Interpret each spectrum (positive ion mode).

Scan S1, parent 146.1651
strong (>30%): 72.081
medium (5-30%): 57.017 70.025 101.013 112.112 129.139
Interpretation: [M+H]+ of C7H19N3; probably spermidine, NCCCCNCCCN or a near isomer. Class: Organonitrogen compounds. It comes off at 8.6 min.
Ranked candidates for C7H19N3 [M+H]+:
spermidine, NCCCCNCCCN (45%)
not listed (55%)

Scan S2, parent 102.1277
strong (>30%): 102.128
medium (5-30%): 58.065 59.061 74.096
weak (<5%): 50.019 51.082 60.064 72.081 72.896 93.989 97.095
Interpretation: Fragment formulas: 74.096 C4H12N+, 72.081 C4H10N+, 58.065 C3H8N+. Composition C6H16N+; not identified further. Class: Organonitrogen compounds. It comes off at 8.7 min.

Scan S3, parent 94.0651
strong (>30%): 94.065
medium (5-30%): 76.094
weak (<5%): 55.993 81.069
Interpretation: Ion formula probably C6H8N+. It comes off at 8.7 min.

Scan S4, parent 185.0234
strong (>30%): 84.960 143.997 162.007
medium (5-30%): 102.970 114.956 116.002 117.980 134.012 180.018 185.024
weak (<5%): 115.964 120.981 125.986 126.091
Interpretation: Likely calcium adduct ion: CaC5H9N2O3+. It comes off at 8.7 min.

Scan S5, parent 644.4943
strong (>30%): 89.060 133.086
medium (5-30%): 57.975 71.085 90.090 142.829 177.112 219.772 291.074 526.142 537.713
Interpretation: Main product ions: 177.112 C8H17O4+, 133.086 C6H13O3+, 89.060 C4H9O2+. Ion C32H70NO11+, likely [M+NH4]+ of C32H66O11; structure open. Class: Organooxygen compounds. It comes off at 8.8 min.
Ranked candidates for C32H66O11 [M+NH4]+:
CCCCCCCCCCCCOCCOCCOCCOCCOCCOCCOCCOCCOCCOCCO (20%)
CC(C)CC(C)CC(CC(C)C)OCCOCCOCCOCCOCCOCCOCCOCCOCCOCCO (6%)
CCCCCCCCCCC(C)OCCOCCOCCOCCOCCOCCOCCOCCOCCOCCO (in silico) (4%)
not listed (70%)

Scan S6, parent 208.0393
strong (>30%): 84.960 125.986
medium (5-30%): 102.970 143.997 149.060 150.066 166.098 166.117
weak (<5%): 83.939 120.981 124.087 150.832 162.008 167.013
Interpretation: Likely calcium adduct ion: CaC7H10N3O2+. It comes off at 8.8 min.

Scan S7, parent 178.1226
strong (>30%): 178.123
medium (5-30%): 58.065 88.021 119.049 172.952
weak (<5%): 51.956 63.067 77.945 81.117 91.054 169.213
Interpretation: Composition C11H16NO+; not identified further. A better scan would help confirm this. It comes off at 8.8 min.

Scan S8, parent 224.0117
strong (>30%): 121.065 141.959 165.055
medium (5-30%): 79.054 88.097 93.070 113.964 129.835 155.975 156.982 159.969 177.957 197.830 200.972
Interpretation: No annotation. It comes off at 8.9 min.

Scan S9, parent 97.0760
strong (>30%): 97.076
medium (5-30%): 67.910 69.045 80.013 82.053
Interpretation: Ion C5H9N2+, likely [M+H]+ of C5H8N2; structure open. It comes off at 9.1 min.
Ranked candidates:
2-ethyl-1H-imidazole, CCc1ncc[nH]1 as [M+H]+ (8%)
5-ethyl-1H-imidazole, CCc1cnc[nH]1 as [M+H]+ (7%)
1,3-dimethylimidazolium, Cn1cc[n+](C)c1 as [M]+ (3%)
not listed (82%)

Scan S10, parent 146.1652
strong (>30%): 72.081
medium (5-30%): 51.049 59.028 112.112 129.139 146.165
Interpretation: Peaks explained: 129.139 C7H17N2+, 72.081 C4H10N+. [M+H]+ of C7H19N3; probably spermidine, NCCCCNCCCN or a near isomer. Class: Organonitrogen compounds. It comes off at 9.1 min.
Ranked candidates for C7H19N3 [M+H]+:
spermidine, NCCCCNCCCN (39%)
not listed (61%)

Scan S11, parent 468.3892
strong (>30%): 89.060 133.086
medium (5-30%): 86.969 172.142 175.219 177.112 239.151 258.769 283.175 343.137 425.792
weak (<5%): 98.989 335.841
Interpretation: Ion C24H54NO7+, likely [M+NH4]+ of C24H50O7; structure open. Class: Organooxygen compounds. It comes off at 9.1 min.
Ranked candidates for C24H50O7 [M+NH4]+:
Hexaethylene glycol monododecyl ether, CCCCCCCCCCCCOCCOCCOCCOCCOCCOCCO (20%)
CCCCCCCCCCC(C)OCCOCCOCCOCCOCCOCCO (in silico) (5%)
not listed (75%)

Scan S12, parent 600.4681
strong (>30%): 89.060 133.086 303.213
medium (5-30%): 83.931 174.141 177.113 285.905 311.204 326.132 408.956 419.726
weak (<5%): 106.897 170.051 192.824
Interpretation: [M+NH4]+ of C30H62O10; a weak lead is Polidocanol, CCCCCCCCCCCCOCCOCCOCCOCCOCCOCCOCCOCCOCCO or something close to it. This spectrum alone may not be enough to confirm it. It comes off at 9.1 min.
Ranked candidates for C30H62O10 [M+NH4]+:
Polidocanol, CCCCCCCCCCCCOCCOCCOCCOCCOCCOCCOCCOCCOCCO (52%)
not listed (48%)

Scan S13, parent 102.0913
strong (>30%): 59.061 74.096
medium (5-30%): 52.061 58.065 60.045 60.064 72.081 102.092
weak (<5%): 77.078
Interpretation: Fragment formulas: 74.096 C4H12N+, 72.081 C4H10N+, 60.045 C2H6NO+, 58.065 C3H8N+. Composition C5H12NO+; not identified further. It comes off at 9.2 min.

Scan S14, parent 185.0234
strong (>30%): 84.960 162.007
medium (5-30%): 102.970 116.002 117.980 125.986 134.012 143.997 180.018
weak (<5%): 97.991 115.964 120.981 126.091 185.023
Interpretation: Likely calcium adduct ion: CaC5H9N2O3+. It comes off at 9.2 min.

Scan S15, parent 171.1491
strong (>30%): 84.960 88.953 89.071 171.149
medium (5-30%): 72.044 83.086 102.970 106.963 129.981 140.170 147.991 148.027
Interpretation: Fragment formulas: 89.071 C3H9N2O+, 83.086 C6H11+, 72.044 C3H6NO+. Ion C9H19N2O+, likely [M+H]+ of C9H18N2O; structure open. It comes off at 9.2 min.

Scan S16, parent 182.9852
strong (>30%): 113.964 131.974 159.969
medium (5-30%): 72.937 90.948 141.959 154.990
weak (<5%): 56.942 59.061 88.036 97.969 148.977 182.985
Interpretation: Likely inorganic or metal-containing ion. It comes off at 9.2 min.

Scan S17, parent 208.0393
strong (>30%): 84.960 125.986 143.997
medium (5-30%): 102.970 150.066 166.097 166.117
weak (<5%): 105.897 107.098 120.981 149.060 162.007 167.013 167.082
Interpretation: Likely calcium adduct ion: CaC7H10N3O2+. It comes off at 9.2 min.

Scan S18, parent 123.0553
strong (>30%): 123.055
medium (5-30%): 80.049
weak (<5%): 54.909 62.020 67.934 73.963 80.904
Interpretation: [M+H]+ of C6H6N2O; best candidate, uncertain: Nicotinamide, NC(=O)c1cccnc1. It comes off at 9.3 min.

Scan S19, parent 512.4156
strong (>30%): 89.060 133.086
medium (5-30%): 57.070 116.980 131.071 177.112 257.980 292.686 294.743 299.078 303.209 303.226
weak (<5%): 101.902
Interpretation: Peaks explained: 177.112 C8H17O4+, 133.086 C6H13O3+, 131.071 C6H11O3+, 89.060 C4H9O2+, 57.070 C4H9+. [M+NH4]+ of C26H54O8; a weak lead is Dodecylheptaglycol, CCCCCCCCCCCCOCCOCCOCCOCCOCCOCCOCCO or something close to it. Class: Organooxygen compounds. It comes off at 9.3 min.
Ranked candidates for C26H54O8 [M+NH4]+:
Dodecylheptaglycol, CCCCCCCCCCCCOCCOCCOCCOCCOCCOCCOCCO (33%)
not listed (67%)

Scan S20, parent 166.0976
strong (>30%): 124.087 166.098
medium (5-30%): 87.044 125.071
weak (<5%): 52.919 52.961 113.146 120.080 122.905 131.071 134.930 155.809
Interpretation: Fragment formulas: 125.071 C6H9N2O+, 124.087 C6H10N3+. Ion C8H12N3O+, likely [M+H]+ of C8H11N3O; structure open. It comes off at 9.3 min.

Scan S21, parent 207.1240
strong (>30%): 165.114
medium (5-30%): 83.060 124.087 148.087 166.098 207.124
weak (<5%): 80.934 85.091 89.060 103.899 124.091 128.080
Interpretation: Main product ions: 166.098 C8H12N3O+, 165.114 C8H13N4+, 124.087 C6H10N3+. Ion C10H15N4O+, likely [M+H]+ of C10H14N4O; structure open. It comes off at 9.4 min.

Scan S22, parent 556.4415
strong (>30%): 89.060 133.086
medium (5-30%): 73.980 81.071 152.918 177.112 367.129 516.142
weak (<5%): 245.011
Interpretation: [M+NH4]+ of C28H58O9; a weak lead is Octaethylene glycol monododecyl ether, CCCCCCCCCCCCOCCOCCOCCOCCOCCOCCOCCOCCO or something close to it. Class: Organooxygen compounds. It comes off at 9.4 min.
Ranked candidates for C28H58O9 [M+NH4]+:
Octaethylene glycol monododecyl ether, CCCCCCCCCCCCOCCOCCOCCOCCOCCOCCOCCOCCO (42%)
not listed (58%)

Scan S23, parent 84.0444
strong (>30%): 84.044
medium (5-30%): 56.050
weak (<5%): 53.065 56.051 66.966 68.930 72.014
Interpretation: Ion formula probably C4H6NO+. It comes off at 9.4 min.

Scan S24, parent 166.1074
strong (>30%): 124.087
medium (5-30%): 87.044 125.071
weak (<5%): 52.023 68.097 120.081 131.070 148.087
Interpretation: By mass alone: 124.087 C6H10N3+. It comes off at 9.4 min.

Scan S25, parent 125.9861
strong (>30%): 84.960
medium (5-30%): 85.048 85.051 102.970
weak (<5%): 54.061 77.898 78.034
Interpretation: Likely calcium adduct ion: CaC3H4NO2+. It comes off at 9.5 min.

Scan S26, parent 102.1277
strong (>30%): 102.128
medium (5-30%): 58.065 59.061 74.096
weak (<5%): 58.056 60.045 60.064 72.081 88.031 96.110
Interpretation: Peaks explained: 74.096 C4H12N+, 72.081 C4H10N+, 58.065 C3H8N+. Composition C6H16N+; not identified further. Class: Organonitrogen compounds. It comes off at 9.6 min.

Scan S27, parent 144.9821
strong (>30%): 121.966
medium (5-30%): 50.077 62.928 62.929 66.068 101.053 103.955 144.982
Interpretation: Likely inorganic or metal-containing ion. It comes off at 9.6 min.

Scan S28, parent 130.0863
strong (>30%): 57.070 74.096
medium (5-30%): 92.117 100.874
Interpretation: Assigned ions: 74.096 C4H12N+, 57.070 C4H9+. Ion C6H12NO2+, likely [M+H]+ of C6H11NO2; structure open. It comes off at 9.7 min.

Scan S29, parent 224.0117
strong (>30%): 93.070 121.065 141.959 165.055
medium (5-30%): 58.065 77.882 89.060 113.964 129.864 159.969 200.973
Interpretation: Not annotated. It comes off at 9.8 min.

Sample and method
Sample origin: Komagataella phaffii
MS platform: Q Exactive HF
Carbon isotope: 12C (unlabelled)
Method: HILIC BEH Amide, positive mode, ddMS2, Q Exactive HF
Title: Komagataella phaffii metabolites BEH Amide 10mM HCOONH4 15min
